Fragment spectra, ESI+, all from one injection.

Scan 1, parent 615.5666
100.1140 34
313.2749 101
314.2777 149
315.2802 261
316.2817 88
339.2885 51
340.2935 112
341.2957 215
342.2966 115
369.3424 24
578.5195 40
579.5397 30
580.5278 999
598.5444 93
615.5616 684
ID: Precursor loses H2O + NH3 to 580.5278. Ranked ion formulas (unconfirmed): C36H75N2O5+, score 0.13. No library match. Retention 8.0 min.

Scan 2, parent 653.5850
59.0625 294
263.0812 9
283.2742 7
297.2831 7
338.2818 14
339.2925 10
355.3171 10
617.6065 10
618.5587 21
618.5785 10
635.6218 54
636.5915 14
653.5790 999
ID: Ion formula probably C39H77N2O5+. This ion alone may not settle the call. Retention 8.0 min.

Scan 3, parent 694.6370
100.1118 145 C6H14N+
407.2566 21
579.5342 999 C37H71O4+
634.4824 29
694.6315 585 C43H84NO5+ precursor
ID: Ion formula probably C43H84NO5+. Confidence 0.70. Retention 8.0 min.

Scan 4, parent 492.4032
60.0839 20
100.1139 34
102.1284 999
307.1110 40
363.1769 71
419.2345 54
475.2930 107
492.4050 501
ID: Low-mass fragments fit 102.1284 C6H16N+. Ranked ion formulas (unconfirmed): C30H54NO4+, score 0.18. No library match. Retention 8.0 min.

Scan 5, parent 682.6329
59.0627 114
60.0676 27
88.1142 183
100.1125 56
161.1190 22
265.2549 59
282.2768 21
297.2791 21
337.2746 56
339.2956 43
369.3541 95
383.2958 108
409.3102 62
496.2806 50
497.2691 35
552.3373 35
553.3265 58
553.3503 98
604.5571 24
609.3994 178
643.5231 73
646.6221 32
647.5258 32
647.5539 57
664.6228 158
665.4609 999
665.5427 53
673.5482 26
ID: Ion formula probably C42H84NO5+. This scan alone may not settle the call. Retention 8.0 min.

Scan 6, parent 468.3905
88.1138 18
89.0590 52
133.0857 119
177.1111 44
195.1244 13
239.1553 15
283.1743 497 C12H27O7+
433.3261 15
451.3382 10
451.3614 145 C24H51O7+
451.4263 10
451.4488 25
468.3875 999 C24H54NO7+ precursor
ID: [M+NH4]+ of C24H50O7; a weak lead is Hexaethylene glycol monododecyl ether, CCCCCCCCCCCCOCCOCCOCCOCCOCCOCCO or something close to it. Confidence 0.51. Retention 8.0 min.
Structure candidates for C24H50O7 [M+NH4]+, most likely first: Hexaethylene glycol monododecyl ether, CCCCCCCCCCCCOCCOCCOCCOCCOCCOCCO 0.27 | CCCCCCCCCCC(C)OCCOCCOCCOCCOCCOCCO (in silico) 0.04 | CCCCCCCC(CCCC)OCCOCCOCCOCCOCCOCCO 0.03 | none of these 0.66

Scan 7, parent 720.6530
83.0849 11 C6H11+
100.1133 176
149.0216 6
184.0727 14
262.2548 12 C18H32N+
321.2014 7
321.2235 14 C23H29O+
322.2149 17
579.5361 257 C37H71O4+
602.5811 16
603.5905 63 C44H75+
621.5854 13
621.6201 13 C41H81O3+
660.4999 44
718.3341 9
720.6492 999 C45H86NO5+ precursor
ID: Ion formula probably C45H86NO5+. Confidence 0.78. Retention 8.0 min.

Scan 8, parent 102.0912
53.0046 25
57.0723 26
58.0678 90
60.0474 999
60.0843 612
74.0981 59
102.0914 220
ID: Ion formula probably C5H12NO+. Retention 8.1 min.

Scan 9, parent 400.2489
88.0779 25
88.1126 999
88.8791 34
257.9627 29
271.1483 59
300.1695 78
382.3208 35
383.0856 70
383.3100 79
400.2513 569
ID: Low-mass fragments fit 88.1126 C5H14N+. Ranked ion formulas (unconfirmed): C24H34NO4+, score 0.24. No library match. Retention 8.1 min.

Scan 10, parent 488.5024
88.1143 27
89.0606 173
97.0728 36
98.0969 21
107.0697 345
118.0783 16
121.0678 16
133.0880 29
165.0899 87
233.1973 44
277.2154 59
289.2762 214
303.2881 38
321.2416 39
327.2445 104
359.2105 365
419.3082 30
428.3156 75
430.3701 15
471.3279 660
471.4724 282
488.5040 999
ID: Ion formula probably C30H66NO3+. Retention 8.1 min.

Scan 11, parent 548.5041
107.0490 167 C7H7O+
149.0593 429 C9H9O2+
163.1116 60 C11H15O+
167.0693 214 C9H11O3+
205.1226 38
219.1737 33
419.3517 901 C27H47O3+
475.4145 999 C31H55O3+
531.4769 169 C35H63O3+
548.5040 780 C35H66NO3+ precursor
ID: Likely Irganox 1076, CCCCCCCCCCCCCCCCCCOC(=O)CCc1cc(C(C)(C)C)c(O)c(C(C)(C)C)c1 or a close isomer (C35H62O3, [M+NH4]+). Confidence 0.87. Retention 8.1 min.
Structure candidates for C35H62O3 [M+NH4]+, most likely first: Irganox 1076, CCCCCCCCCCCCCCCCCCOC(=O)CCc1cc(C(C)(C)C)c(O)c(C(C)(C)C)c1 0.43 | octadecyl 3-(2,3-ditert-butyl-4-hydroxyphenyl)propanoate, CCCCCCCCCCCCCCCCCCOC(=O)CCc1ccc(O)c(C(C)(C)C)c1C(C)(C)C 0.03 | none of these 0.54

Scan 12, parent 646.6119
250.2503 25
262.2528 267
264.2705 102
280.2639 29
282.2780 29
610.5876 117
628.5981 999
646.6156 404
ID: Precursor loses H2O to 628.5981, 2 H2O to 610.5876. Ranked ion formulas (unconfirmed): C40H81NNaO3+, score 0.23. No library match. Retention 8.1 min.

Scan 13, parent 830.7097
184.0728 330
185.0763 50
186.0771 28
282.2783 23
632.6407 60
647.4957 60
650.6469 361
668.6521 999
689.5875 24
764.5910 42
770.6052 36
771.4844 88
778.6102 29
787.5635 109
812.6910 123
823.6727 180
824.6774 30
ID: Precursor loses C6H10O5 to 668.6521, C6H12O6 to 650.6469. No formula scored well. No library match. Retention 8.1 min.

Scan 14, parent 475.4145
57.0710 29
107.0493 583 C7H7O+
149.0599 761 C9H9O2+
163.1111 172 C11H15O+
167.0687 393
205.1156 33
295.1940 37
307.1125 32
363.1704 70
415.2567 30
419.3535 999 C27H47O3+
475.4152 836 C31H55O3+ precursor
ID: [M+H]+ of C31H54O3; a weak lead is octadecyl 3-(3-tert-butyl-4-hydroxyphenyl)propanoate, CCCCCCCCCCCCCCCCCCOC(=O)CCc1ccc(O)c(C(C)(C)C)c1 or something close to it. Confidence 0.58. Retention 8.2 min.
Structure candidates for C31H54O3 [M+H]+, most likely first: octadecyl 3-(3-tert-butyl-4-hydroxyphenyl)propanoate, CCCCCCCCCCCCCCCCCCOC(=O)CCc1ccc(O)c(C(C)(C)C)c1 0.58 | tetradecyl 3-(3,5-ditert-butyl-4-hydroxyphenyl)propanoate, CCCCCCCCCCCCCCOC(=O)CCc1cc(C(C)(C)C)c(O)c(C(C)(C)C)c1 0.06 | octadecan-2-yl 3-(3-tert-butyl-4-hydroxyphenyl)propanoate, CCCCCCCCCCCCCCCCC(C)OC(=O)CCc1ccc(O)c(C(C)(C)C)c1 0.04 | octadecyl 3-(2-tert-butyl-4-hydroxyphenyl)propanoate, CCCCCCCCCCCCCCCCCCOC(=O)CCc1ccc(O)cc1C(C)(C)C 0.04 | none of these 0.28

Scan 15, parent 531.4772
107.0490 300 C7H7O+
121.0621 32
149.0589 670 C9H9O2+
163.1100 92
167.0695 253 C9H11O3+
205.1200 71
219.1735 27
419.3524 975 C27H47O3+
475.4137 999 C31H55O3+
531.4845 199
ID: Likely Irganox 1076, CCCCCCCCCCCCCCCCCCOC(=O)CCc1cc(C(C)(C)C)c(O)c(C(C)(C)C)c1 or a close isomer (C35H62O3, [M+H]+). Confidence 0.77. Retention 8.2 min.
Structure candidates for C35H62O3 [M+H]+, most likely first: Irganox 1076, CCCCCCCCCCCCCCCCCCOC(=O)CCc1cc(C(C)(C)C)c(O)c(C(C)(C)C)c1 0.77 | none of these 0.23

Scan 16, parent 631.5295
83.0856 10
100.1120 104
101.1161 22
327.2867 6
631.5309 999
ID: Composition C38H72NaO5+; not identified further. This ion alone may not settle the call. Retention 8.2 min.

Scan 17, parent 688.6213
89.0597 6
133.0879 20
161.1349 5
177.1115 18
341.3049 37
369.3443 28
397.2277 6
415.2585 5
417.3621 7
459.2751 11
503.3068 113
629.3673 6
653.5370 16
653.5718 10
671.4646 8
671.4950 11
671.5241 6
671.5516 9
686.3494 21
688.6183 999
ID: Composition C42H83NNaO4+; not identified further. This ion alone may not settle the call. Retention 8.2 min.

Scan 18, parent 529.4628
57.0715 8
147.0437 130 C9H7O2+
165.0542 208 C9H9O3+
203.1064 90 C13H15O2+
221.1165 227 C13H17O3+
259.1696 260 C17H23O2+
277.1793 43 C17H25O3+
417.3375 6
469.3172 5
473.4005 124 C31H53O3+
527.7811 7
529.4630 999 C35H61O3+ precursor
ID: [M+H]+ of C35H60O3; a weak lead is CCCCCCCCCCCCCCCCCCOC(=O)C=Cc1cc(C(C)(C)C)c(O)c(C(C)(C)C)c1 or something close to it. Confidence 0.69. Retention 8.3 min.
Structure candidates for C35H60O3 [M+H]+, most likely first: CCCCCCCCCCCCCCCCCCOC(=O)C=Cc1cc(C(C)(C)C)c(O)c(C(C)(C)C)c1 0.69 | none of these 0.31

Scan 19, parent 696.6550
59.0639 8
74.0982 12
83.0864 13
88.1116 26 C5H14N+
100.1117 90 C6H14N+
264.2767 13
311.2839 25
348.2879 9
369.3526 29 C27H45+
404.3113 8
471.3929 9
511.2548 21
567.3190 8
579.5306 44
579.5466 10
580.5363 17
581.5389 373
605.6058 55
623.3759 34
632.6312 113 C42H82NO2+
633.6346 20
636.5100 16
638.6376 13
660.6207 10
678.6213 37
679.4321 21
679.4558 25
696.6481 999 C43H86NO5+ precursor
ID: Ion formula probably C43H86NO5+. This scan alone may not settle the call. Confidence 0.88. Retention 8.4 min.

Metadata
Sample origin: Rattus norvegicus
Material: plasma
Strain: low responder to training (LRT)
Time: 106 week of age
Treatment: untrained control
Method: RP LC-QTOF
Sex: Female
Project: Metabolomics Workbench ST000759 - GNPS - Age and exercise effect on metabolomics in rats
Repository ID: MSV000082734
